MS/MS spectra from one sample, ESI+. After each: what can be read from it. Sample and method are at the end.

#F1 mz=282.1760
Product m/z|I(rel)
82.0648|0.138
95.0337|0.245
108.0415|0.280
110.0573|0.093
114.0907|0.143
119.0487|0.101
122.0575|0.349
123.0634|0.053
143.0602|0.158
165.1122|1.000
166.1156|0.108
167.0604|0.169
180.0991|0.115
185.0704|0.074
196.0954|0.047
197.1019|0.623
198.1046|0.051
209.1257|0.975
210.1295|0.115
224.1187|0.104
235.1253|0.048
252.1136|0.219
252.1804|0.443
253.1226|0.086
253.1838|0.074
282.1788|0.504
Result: Low-mass fragments fit 82.0648 C5H8N+. Observed at 484 s.

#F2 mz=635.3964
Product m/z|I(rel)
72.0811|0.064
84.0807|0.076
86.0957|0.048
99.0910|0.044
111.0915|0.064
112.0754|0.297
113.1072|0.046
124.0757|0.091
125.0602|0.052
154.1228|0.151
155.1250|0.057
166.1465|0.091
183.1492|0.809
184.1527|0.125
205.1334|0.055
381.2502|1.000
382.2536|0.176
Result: Low-mass fragments fit 154.1228 C9H16NO+, 124.0757 C7H10NO+, 112.0754 C6H10NO+, 111.0915 C6H11N2+, 84.0807 C5H10N+, 72.0811 C4H10N+. Observed at 501 s.

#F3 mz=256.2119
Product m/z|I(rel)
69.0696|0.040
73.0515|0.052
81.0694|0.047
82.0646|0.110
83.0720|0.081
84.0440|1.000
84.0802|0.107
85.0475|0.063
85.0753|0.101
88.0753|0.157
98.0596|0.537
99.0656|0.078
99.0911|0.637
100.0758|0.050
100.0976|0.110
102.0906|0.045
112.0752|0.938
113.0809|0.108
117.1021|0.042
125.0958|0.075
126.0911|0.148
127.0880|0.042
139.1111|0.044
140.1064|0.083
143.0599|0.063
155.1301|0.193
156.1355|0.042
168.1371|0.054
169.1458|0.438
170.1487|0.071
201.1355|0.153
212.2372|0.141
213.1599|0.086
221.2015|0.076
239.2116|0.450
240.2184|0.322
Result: Low-mass fragments fit 99.0911 C5H11N2+, 85.0753 C4H9N2+. Observed at 593 s.

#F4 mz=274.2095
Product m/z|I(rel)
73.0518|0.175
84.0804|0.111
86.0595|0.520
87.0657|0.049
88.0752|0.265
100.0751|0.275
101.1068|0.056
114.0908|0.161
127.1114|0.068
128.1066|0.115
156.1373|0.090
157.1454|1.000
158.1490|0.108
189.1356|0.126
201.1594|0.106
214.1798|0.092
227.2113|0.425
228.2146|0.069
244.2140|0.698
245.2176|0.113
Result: [M+H]+ of C13H27N3O3, probably Fragin, CCCCCCCC(=O)NCC(C(C)C)[N+]([O-])=NO. (p = 0.83). Observed at 546 s.
Candidates for C13H27N3O3 [M+H]+, with the chance of each: Fragin, CCCCCCCC(=O)NCC(C(C)C)[N+]([O-])=NO (0.83) | something else (0.17)
Peak assignments: 214.1798 = C12H24NO2+ loss of CH4N2O | 201.1594 = C10H21N2O2+ loss of C3H7NO | 156.1373 = C9H18NO+ from *CNC(=O)CCCCCCC | 128.1066 = C7H14NO+ | 127.1114 = C8H15O+ from *C(=O)CCCCCCC | 114.0908 = C6H12NO+ | 101.1068 = C5H13N2+ | 100.0751 = C5H10NO+ | 88.0752 = C4H10NO+ | 86.0595 = C4H8NO+ | 84.0804 = C5H10N+

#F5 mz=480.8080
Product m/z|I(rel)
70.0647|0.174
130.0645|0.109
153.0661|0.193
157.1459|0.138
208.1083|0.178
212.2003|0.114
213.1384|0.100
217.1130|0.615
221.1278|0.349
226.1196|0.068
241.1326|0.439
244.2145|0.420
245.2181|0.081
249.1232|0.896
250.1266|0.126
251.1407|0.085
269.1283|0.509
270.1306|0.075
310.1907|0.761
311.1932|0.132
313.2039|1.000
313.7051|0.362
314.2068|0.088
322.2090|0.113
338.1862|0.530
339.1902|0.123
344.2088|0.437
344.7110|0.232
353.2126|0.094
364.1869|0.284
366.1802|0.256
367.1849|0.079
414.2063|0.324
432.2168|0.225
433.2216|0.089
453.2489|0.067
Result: Low-mass fragments fit 130.0645 C9H8N+, 70.0647 C4H8N+. Observed at 566 s.

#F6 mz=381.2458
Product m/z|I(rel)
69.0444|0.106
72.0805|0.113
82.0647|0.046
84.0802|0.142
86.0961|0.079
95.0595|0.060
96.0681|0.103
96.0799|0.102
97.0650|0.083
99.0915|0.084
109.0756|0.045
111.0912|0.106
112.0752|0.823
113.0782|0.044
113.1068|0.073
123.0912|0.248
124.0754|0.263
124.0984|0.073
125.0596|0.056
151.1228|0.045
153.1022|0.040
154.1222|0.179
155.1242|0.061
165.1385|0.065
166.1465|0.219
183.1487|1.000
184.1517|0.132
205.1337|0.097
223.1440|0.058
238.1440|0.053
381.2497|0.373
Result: Formula candidates: C19H33N4O4+ (score 0.81, explains 96%). The first would be C19H32N4O4 as [M+H]+. If C19H33N4O4+: main product ions: 238.1440 C13H20NO3+, 223.1440 C12H19N2O2+, 205.1337 C12H17N2O+, 183.1487 C10H19N2O+, 165.1385 C10H17N2+, 154.1222 C9H16NO+, 153.1022 C8H13N2O+, 151.1228 C9H15N2+, 125.0596 C7H9O2+, 124.0754 C7H10NO+, 123.0912 C7H11N2+, 113.1068 C6H13N2+, 112.0752 C6H10NO+, 111.0912 C6H11N2+, 109.0756 C6H9N2+, 99.0915 C5H11N2+, 97.0650 C6H9O+, 96.0799 C6H10N+, 95.0595 C5H7N2+, 86.0961 C5H12N+, 84.0802 C5H10N+, 82.0647 C5H8N+, 72.0805 C4H10N+, 69.0444 C3H5N2+. Observed at 498 s.

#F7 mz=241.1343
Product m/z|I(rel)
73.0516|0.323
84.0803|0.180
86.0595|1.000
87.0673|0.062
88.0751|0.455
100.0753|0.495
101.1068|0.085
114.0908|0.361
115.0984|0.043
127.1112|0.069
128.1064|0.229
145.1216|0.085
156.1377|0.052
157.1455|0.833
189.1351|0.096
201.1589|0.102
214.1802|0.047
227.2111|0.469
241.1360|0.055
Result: Formula candidates: C12H21N2OS+ (score 0.19, explains 79%). Low-mass fragments fit 101.1068 C5H13N2+. Observed at 561 s.

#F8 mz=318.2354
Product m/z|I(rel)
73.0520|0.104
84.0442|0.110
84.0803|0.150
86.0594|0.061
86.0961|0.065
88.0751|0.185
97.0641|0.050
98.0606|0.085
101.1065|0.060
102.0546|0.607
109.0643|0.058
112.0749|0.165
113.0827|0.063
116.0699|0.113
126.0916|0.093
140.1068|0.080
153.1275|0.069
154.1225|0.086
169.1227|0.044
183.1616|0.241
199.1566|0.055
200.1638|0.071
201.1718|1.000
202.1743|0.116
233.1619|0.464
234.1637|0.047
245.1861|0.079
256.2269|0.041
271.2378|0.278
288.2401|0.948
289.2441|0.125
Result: Best ion formula, uncertain: C15H32N3O4+. (p = 0.77). Observed at 542 s.
Peak assignments: 245.1861 = C12H25N2O3+ loss of C3H7NO | 200.1638 = C11H22NO2+ | 169.1227 = C10H17O2+ | 154.1225 = C9H16NO+ | 153.1275 = C10H17O+ | 140.1068 = C8H14NO+ | 126.0916 = C7H12NO+ | 116.0699 = C5H10NO2+ | 112.0749 = C6H10NO+ | 109.0643 = C7H9O+ | 102.0546 = C4H8NO2+ | 101.1065 = C5H13N2+ | 98.0606 = C5H8NO+ | 97.0641 = C6H9O+ | 88.0751 = C4H10NO+ | 86.0961 = C5H12N+ | 86.0594 = C4H8NO+ | 84.0803 = C5H10N+ | 84.0442 = C4H6NO+

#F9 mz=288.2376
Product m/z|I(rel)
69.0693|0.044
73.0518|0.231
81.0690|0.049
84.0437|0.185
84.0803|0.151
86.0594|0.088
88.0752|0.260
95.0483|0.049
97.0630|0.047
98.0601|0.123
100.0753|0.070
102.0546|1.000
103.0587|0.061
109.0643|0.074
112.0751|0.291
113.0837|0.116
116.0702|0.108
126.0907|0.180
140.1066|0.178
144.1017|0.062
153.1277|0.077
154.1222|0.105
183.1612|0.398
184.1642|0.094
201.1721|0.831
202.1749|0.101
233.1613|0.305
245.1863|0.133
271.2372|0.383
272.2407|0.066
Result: Low-mass fragments fit 88.0752 C4H10NO+, 86.0594 C4H8NO+, 84.0803 C5H10N+, 84.0437 C4H6NO+. Observed at 543 s.

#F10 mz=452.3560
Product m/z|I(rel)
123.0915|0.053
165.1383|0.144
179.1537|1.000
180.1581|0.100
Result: Formula candidates: C24H46N5O3+ (score 0.40, explains 85%). Low-mass fragments fit 165.1383 C10H17N2+, 123.0915 C7H11N2+. Observed at 572 s.

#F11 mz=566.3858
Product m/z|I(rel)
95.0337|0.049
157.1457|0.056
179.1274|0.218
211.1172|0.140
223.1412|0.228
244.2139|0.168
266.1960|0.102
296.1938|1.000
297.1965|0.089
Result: Unassigned. Observed at 558 s.

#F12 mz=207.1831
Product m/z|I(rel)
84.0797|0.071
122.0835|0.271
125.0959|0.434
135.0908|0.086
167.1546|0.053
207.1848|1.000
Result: Best ion formula, uncertain: C13H23N2+. This scan alone may not settle the call. (p = 0.87). Observed at 537 s.
Peak assignments: 207.1848 = C13H23N2+ (precursor) | 167.1546 = C10H19N2+ loss of C3H4 | 135.0908 = C8H11N2+ loss of C5H12 | 122.0835 = C7H10N2+• | 84.0797 = C5H10N+

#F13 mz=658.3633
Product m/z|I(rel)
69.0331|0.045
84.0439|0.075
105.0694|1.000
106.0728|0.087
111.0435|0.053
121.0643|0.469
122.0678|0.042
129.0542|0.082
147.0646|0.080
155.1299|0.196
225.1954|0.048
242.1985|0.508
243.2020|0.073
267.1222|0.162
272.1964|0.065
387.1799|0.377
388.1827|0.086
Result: Formula candidates: C35H52N3O9+ (score 0.12, explains 96%). Low-mass fragments fit 129.0542 C6H9O3+, 105.0694 C8H9+, 84.0439 C4H6NO+. Observed at 540 s.

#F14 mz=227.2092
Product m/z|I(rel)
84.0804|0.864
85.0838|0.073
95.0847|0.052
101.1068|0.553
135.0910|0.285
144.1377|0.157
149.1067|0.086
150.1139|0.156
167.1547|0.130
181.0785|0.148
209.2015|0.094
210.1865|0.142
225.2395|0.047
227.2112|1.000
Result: Best ion formula, uncertain: C13H27N2O+. This spectrum alone may not be enough to confirm it. (p = 0.84). Observed at 595 s.
Peak assignments: 227.2112 = C13H27N2O+ (precursor) | 209.2015 = C13H25N2+ loss of H2O | 167.1547 = C10H19N2+ loss of C3H8O | 144.1377 = C8H18NO+ loss of C5H9N | 101.1068 = C5H13N2+ | 95.0847 = C7H11+ | 84.0804 = C5H10N+

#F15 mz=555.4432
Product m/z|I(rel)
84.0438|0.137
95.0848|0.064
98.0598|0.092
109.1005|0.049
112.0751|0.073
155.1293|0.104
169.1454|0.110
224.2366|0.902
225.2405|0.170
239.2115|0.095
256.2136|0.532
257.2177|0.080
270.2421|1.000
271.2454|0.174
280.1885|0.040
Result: Low-mass fragments fit 98.0598 C5H8NO+, 95.0848 C7H11+, 84.0438 C4H6NO+. Observed at 589 s.

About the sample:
Source: Burkholderia
MS platform: impact
Genotype: wild type
Medium: LB
Strain: Burkholderia cenocepacia K56-2
Time: 48 h
Extract: ethyl acetate
Study: Burkholderia trimethoprim LB
Keywords: Burkholderia, Trimethoprim
MassIVE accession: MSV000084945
